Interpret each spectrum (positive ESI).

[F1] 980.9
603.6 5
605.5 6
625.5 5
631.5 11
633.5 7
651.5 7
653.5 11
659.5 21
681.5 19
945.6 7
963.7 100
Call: Best ion formula, uncertain: C63H114NO6+. Eluted at 26.5 min.

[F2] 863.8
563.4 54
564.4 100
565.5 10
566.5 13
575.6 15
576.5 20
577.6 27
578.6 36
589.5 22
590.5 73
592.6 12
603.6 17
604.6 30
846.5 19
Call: Best ion formula, uncertain: C54H104NO6+. What was isolated is the M+1 isotope of that ion. Eluted at 25.5 min.

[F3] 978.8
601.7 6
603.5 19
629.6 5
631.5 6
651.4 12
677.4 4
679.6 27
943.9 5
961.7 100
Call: Best ion formula, uncertain: C63H112NO6+. Eluted at 25.4 min.

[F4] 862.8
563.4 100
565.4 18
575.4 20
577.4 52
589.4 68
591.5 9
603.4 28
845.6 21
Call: Best ion formula, uncertain: C54H104NO6+. A better scan would help confirm this. Eluted at 25.4 min.

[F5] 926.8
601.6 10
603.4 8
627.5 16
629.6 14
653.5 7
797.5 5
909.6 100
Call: Best ion formula, uncertain: C59H108NO6+. Eluted at 25.1 min.

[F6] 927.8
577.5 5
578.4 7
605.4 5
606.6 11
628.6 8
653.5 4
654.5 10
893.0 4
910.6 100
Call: Best ion formula, uncertain: C59H108NO6+. What was isolated is the M+1 isotope of that ion. Eluted at 25.6 min.

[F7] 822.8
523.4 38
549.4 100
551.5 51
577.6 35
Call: Best ion formula, uncertain: C51H100NO6+. Confidence 0.69. Eluted at 25.1 min.

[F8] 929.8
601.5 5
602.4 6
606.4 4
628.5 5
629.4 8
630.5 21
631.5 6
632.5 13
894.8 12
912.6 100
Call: Best ion formula, uncertain: C59H110NO6+. What was isolated is the M+1 isotope of that ion. Eluted at 25.4 min.

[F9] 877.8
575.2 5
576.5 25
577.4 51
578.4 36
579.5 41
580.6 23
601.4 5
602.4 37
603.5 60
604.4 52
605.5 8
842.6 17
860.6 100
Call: Best ion formula, uncertain: C55H106NO6+. What was isolated is the M+1 isotope of that ion. Eluted at 24.6 min.

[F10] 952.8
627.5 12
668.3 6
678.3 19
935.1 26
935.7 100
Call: Best ion formula, uncertain: C61H110NO6+. A better scan would help confirm this. Eluted at 24.5 min.

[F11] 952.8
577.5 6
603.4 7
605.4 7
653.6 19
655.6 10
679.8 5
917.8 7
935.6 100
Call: Best ion formula, uncertain: C61H110NO6+. Eluted at 25.1 min.

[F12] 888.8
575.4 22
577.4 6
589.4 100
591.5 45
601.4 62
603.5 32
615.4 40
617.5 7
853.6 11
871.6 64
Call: Best ion formula, uncertain: C56H106NO6+. A better scan would help confirm this. Eluted at 25.6 min.

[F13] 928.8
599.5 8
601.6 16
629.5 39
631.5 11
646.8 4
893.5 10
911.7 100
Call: Best ion formula, uncertain: C59H110NO6+. Eluted at 26.0 min.

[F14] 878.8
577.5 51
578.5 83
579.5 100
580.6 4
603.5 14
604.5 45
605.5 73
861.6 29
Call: Best ion formula, uncertain: C55H108NO6+. A better scan would help confirm this. Eluted at 26.6 min.

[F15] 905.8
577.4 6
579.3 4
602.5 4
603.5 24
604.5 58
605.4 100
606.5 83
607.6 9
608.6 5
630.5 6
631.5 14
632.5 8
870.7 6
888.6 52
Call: Best ion formula, uncertain: C57H110NO6+. What was isolated is the M+1 isotope of that ion. Eluted at 26.0 min.

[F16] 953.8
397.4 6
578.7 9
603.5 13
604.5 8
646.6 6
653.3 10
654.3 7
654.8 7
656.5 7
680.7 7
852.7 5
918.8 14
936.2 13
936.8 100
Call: Best ion formula, uncertain: C61H110NO6+. Eluted at 25.2 min.

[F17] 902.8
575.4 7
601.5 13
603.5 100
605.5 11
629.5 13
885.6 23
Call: Best ion formula, uncertain: C57H108NO6+. Confidence 0.78. Eluted at 25.8 min.

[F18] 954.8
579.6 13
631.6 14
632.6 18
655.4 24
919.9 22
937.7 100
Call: Best ion formula, uncertain: C61H110NO6+. What was isolated is the M+2 isotope of that ion. Eluted at 25.7 min.

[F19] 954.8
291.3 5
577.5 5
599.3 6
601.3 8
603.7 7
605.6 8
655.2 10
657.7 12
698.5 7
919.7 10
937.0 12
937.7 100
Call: Best ion formula, uncertain: C59H113NNaO6+. This ion alone may not settle the call. Eluted at 26.2 min.

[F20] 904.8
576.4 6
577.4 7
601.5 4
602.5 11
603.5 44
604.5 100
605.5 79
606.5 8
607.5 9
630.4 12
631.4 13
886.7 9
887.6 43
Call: Best ion formula, uncertain: C57H110NO6+. Eluted at 25.5 min.

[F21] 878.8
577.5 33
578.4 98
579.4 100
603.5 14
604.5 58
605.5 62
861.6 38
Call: Best ion formula, uncertain: C55H106NO6+. What was isolated is the M+2 isotope of that ion. Eluted at 25.5 min.

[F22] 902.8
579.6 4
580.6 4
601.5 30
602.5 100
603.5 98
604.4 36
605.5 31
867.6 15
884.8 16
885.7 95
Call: Best ion formula, uncertain: C57H108NO6+. Confidence 0.57. Eluted at 24.5 min.

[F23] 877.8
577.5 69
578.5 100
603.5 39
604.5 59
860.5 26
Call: Best ion formula, uncertain: C55H106NO6+. What was isolated is the M+1 isotope of that ion. Eluted at 25.7 min.

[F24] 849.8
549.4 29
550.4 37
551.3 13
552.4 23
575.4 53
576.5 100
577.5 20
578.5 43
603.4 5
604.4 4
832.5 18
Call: Best ion formula, uncertain: C53H102NO6+. What was isolated is the M+1 isotope of that ion. Confidence 0.61. Eluted at 24.5 min.

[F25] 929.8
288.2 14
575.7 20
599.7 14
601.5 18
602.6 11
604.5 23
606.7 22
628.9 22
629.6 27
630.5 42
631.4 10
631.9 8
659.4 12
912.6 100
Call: Best ion formula, uncertain: C59H110NO6+. What was isolated is the M+1 isotope of that ion. Eluted at 26.5 min.

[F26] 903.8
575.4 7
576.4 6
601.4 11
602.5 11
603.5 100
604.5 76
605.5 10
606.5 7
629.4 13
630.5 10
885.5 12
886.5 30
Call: Best ion formula, uncertain: C57H108NO6+. Eluted at 25.8 min.

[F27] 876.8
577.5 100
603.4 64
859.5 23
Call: Best ion formula, uncertain: C55H106NO6+. Eluted at 25.7 min.

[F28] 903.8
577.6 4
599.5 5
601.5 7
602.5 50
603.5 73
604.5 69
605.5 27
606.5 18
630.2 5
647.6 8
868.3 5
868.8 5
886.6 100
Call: Best ion formula, uncertain: C57H108NO6+. What was isolated is the M+1 isotope of that ion. Eluted at 24.8 min.

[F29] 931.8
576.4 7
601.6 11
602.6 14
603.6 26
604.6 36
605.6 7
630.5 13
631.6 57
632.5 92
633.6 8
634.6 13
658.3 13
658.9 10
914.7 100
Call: Best ion formula, uncertain: C58H111N2O6+. This ion alone may not settle the call. Confidence 0.60. Eluted at 26.5 min.

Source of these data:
Source: Mus musculus
Instrument: LTQ-FT Thermo Scientific
Preparation in this study: Lipid droplets isolated from mouse liver, lipids extracted, diluted 1:50 for TG and 1:3 for phospholipids; reverse-phase C18 UHPLC (Hypersil GOLD) with positive ESI on LTQ-FT Ultra.
This injection: treatment: fed normal chow diet; genotype: wild type; material: hepatocyte lipid droplets; method: phospholipid positive mode LC-MS, FT-ICR
Project: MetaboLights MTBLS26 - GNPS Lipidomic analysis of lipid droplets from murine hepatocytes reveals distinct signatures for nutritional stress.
